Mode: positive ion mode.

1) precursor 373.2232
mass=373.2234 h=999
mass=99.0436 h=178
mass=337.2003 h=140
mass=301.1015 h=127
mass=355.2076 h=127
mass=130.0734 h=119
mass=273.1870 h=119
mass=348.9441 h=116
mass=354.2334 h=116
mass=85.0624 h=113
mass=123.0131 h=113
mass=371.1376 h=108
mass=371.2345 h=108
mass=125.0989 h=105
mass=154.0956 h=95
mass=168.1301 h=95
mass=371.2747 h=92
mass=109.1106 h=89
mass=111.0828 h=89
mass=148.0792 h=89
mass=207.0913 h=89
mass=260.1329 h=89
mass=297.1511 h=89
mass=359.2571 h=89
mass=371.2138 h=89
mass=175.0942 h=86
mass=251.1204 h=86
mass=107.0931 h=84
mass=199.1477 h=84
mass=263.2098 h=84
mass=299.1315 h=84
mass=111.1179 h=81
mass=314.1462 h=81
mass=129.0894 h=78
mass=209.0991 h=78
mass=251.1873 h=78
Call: Ion formula probably C19H33O7+. This scan alone may not settle the call. Retention 3.8 min.

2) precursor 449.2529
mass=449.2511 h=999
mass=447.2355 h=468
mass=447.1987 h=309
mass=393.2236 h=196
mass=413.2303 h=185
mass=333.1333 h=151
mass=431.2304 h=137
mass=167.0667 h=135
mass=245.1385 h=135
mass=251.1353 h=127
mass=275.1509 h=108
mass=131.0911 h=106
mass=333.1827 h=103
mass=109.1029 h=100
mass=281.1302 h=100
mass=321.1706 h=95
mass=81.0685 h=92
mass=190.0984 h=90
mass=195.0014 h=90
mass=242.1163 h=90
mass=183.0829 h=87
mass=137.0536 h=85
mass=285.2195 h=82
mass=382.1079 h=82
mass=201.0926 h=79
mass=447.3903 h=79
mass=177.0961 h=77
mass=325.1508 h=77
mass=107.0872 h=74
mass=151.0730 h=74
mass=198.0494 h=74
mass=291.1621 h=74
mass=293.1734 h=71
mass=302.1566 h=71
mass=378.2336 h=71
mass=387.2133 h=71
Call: Ion formula probably C25H37O7+. Retention 3.8 min.

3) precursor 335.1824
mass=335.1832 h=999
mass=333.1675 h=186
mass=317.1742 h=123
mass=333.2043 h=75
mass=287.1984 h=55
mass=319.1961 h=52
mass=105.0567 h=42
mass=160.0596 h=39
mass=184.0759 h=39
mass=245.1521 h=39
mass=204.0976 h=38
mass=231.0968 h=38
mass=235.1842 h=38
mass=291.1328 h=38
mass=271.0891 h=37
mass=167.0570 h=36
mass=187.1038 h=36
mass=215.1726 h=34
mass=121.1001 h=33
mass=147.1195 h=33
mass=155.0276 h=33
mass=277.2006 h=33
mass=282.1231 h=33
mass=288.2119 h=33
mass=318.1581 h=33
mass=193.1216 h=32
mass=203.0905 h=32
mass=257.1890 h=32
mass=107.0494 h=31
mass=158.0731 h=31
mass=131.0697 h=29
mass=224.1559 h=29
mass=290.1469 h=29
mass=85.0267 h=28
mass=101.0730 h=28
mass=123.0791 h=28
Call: Ion formula probably C17H28NaO5+. This scan alone may not settle the call. Retention 3.6 min.

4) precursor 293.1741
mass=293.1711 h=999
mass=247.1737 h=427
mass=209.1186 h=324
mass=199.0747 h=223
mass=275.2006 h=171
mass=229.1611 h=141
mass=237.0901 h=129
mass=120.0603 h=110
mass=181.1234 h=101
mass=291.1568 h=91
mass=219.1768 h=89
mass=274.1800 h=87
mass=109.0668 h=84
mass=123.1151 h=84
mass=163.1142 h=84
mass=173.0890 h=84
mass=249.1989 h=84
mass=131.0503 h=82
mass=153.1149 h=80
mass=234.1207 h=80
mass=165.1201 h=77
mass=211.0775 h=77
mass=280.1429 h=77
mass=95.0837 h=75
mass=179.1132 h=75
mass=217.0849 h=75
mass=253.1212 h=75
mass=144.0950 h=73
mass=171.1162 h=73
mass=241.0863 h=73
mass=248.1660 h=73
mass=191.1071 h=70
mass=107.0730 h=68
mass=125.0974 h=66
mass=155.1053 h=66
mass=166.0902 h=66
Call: Fragments with one fitting formula: 171.1162 C13H15+. Formula: undetermined. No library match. Retention 3.7 min.

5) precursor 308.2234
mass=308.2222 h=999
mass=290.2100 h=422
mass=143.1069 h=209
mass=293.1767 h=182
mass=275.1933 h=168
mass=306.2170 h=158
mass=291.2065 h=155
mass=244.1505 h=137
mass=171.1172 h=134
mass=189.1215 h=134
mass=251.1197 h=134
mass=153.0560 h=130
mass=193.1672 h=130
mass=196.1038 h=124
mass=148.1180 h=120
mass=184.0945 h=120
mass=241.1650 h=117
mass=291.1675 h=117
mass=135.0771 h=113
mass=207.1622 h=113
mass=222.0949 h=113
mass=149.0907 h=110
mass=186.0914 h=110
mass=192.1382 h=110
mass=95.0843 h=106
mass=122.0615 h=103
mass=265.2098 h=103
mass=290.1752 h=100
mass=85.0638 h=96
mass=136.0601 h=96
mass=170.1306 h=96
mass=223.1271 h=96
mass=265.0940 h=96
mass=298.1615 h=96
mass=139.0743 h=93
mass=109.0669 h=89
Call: Composition C18H30NO3+; not identified further. This scan alone may not settle the call. Retention 3.6 min.

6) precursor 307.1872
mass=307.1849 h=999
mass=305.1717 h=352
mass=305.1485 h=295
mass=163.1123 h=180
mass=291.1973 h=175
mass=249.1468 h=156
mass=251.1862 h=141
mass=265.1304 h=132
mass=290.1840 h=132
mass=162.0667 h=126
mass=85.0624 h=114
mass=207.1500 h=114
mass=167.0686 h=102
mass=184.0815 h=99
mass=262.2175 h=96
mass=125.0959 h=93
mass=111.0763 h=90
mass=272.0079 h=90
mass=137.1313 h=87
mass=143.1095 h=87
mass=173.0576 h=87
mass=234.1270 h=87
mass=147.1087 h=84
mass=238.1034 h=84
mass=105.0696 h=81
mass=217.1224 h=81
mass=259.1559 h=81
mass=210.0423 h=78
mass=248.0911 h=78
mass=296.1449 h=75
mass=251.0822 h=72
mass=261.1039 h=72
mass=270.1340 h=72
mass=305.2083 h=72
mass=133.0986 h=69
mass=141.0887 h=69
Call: Fragments with one fitting formula: 125.0959 C8H13O+, 105.0696 C8H9+. Formula: undetermined. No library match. Retention 3.8 min.

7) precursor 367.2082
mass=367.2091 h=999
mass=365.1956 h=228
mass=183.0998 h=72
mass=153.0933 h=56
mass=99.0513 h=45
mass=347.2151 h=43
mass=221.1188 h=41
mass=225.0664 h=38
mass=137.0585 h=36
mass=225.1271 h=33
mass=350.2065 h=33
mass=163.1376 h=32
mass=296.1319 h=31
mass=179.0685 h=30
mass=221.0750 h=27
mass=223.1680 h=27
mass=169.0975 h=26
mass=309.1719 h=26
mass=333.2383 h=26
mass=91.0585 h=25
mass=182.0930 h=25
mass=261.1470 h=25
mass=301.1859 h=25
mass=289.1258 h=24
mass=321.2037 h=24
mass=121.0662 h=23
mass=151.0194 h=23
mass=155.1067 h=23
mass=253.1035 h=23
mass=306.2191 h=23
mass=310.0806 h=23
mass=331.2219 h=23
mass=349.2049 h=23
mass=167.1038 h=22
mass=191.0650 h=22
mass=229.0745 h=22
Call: Ion formula probably C18H32NaO6+. This scan alone may not settle the call. Retention 3.8 min.

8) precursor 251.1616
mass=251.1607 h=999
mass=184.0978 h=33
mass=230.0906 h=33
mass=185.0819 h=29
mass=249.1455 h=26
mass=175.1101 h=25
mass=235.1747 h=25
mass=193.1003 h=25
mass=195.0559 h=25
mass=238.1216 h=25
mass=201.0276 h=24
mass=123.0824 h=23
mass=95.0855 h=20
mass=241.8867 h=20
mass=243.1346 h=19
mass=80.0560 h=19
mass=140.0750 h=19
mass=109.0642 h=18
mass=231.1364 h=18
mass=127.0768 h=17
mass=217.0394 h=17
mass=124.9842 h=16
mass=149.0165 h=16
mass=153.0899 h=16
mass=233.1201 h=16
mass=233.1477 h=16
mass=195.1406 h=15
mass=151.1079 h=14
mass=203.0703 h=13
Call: Ion formula probably C13H24NaO3+. This scan alone may not settle the call. Retention 3.7 min.

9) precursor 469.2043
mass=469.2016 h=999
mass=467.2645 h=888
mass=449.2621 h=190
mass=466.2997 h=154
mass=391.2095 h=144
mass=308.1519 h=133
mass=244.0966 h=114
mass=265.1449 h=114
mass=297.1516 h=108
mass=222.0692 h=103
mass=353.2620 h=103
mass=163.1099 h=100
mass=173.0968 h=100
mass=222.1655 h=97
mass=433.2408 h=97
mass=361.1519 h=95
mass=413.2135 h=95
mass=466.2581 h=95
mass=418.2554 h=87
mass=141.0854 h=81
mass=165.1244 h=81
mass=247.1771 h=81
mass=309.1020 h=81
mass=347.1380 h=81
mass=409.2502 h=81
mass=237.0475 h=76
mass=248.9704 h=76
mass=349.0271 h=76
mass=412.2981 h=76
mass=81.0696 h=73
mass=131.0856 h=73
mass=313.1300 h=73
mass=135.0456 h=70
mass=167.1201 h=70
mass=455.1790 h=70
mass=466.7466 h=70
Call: Fragments with one fitting formula: 131.0856 C10H11+, 81.0696 C6H9+. Formula: undetermined. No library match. Retention 3.6 min.

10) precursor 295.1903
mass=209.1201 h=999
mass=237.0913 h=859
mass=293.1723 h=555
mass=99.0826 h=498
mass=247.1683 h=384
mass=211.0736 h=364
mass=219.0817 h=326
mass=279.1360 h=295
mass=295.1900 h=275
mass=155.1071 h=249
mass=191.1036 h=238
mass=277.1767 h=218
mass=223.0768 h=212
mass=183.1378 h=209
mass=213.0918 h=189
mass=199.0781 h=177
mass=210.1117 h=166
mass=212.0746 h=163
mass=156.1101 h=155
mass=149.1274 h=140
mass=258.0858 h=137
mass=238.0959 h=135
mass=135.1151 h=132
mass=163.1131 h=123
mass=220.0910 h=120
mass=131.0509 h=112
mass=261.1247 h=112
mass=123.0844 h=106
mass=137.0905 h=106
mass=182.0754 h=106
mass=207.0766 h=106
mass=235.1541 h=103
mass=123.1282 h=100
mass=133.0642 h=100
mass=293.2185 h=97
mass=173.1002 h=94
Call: Ion formula probably C17H27O4+. Much of the strong signal is not assigned to this ion. Retention 3.7 min.

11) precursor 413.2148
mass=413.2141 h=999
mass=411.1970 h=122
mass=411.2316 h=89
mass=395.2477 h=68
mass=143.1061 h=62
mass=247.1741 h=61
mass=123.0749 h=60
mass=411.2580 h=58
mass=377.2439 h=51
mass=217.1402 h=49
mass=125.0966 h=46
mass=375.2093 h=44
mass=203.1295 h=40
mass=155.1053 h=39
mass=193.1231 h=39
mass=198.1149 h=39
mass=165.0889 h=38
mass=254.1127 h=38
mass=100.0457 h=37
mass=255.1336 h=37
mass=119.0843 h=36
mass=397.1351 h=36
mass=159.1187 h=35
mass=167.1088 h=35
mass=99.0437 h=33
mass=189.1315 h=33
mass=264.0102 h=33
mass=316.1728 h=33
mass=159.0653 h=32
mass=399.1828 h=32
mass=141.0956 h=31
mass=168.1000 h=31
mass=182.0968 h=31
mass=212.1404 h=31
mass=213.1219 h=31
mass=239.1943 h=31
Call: Ion formula probably C21H33O8+. This scan alone may not settle the call. Retention 3.8 min.

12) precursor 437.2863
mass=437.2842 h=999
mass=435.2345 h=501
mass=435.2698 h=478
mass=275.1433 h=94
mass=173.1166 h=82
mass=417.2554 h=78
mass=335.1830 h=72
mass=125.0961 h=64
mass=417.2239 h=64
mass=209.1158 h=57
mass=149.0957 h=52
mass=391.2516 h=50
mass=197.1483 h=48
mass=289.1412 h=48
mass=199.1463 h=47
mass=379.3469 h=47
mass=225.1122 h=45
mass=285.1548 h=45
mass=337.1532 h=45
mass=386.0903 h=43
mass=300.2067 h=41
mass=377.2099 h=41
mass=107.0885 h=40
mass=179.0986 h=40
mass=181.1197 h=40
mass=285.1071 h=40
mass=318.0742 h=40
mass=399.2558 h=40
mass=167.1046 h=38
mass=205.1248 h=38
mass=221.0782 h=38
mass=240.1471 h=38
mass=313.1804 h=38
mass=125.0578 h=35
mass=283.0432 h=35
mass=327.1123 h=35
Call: Fragments with one fitting formula: 149.0957 C10H13O+, 125.0961 C8H13O+. Formula: undetermined. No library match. Retention 3.8 min.

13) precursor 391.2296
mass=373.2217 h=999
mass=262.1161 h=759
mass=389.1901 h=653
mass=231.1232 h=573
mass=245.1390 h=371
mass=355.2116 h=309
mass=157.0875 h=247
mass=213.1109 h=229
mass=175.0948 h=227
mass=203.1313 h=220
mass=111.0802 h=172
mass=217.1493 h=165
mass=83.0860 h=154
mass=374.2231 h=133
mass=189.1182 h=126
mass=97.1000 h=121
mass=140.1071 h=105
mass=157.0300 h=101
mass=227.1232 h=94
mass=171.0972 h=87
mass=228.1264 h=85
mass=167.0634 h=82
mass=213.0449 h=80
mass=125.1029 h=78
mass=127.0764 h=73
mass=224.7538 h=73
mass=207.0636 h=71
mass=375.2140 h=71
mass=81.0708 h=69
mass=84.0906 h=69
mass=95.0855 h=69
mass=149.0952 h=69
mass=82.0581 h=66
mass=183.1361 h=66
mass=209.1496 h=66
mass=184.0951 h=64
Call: Ion formula probably C20H33F2O5+. Retention 3.8 min.

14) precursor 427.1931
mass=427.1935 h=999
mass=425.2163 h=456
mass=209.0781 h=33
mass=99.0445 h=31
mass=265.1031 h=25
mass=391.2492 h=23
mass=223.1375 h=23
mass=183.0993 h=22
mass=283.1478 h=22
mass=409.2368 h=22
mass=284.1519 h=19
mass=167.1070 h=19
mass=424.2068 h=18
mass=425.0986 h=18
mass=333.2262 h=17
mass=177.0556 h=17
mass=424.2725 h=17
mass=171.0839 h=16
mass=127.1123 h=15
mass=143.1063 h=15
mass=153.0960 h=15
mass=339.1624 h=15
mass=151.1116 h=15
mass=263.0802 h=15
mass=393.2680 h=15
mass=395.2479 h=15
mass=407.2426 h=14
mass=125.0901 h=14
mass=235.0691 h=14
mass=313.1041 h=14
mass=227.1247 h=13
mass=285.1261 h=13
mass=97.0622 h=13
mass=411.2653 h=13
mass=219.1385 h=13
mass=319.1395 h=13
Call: Composition C19H32NaO9+; not identified further. Another ion of the same compound would help confirm this. Retention 3.7 min.

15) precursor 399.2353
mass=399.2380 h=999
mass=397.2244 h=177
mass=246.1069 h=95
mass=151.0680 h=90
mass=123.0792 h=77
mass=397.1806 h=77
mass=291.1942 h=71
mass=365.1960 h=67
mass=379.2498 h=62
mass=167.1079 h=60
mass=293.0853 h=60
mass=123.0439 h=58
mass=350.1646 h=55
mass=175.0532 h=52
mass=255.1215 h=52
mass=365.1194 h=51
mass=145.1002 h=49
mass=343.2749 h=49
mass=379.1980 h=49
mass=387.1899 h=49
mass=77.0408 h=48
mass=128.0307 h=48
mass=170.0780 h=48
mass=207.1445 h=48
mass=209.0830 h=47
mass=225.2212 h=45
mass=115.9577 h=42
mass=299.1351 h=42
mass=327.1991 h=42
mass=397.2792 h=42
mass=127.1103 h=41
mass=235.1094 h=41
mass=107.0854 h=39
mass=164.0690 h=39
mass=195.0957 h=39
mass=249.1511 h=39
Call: Fragments with one fitting formula: 145.1002 C11H13+, 123.0439 C7H7O2+, 107.0854 C8H11+. Formula: undetermined. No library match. Retention 3.8 min.

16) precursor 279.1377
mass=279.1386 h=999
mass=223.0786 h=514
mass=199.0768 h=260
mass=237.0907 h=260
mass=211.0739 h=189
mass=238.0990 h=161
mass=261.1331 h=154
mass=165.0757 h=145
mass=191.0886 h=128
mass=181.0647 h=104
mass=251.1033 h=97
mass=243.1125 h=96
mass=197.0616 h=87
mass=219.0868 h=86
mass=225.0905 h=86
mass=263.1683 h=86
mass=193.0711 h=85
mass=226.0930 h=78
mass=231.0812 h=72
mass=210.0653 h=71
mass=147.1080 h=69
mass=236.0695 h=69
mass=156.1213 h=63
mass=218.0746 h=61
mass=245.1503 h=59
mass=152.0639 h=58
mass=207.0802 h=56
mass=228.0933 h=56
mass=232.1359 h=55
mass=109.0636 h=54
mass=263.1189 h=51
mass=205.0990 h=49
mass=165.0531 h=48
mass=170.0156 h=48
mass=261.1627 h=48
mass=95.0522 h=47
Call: Ion formula probably C19H19O2+. Retention 3.7 min.
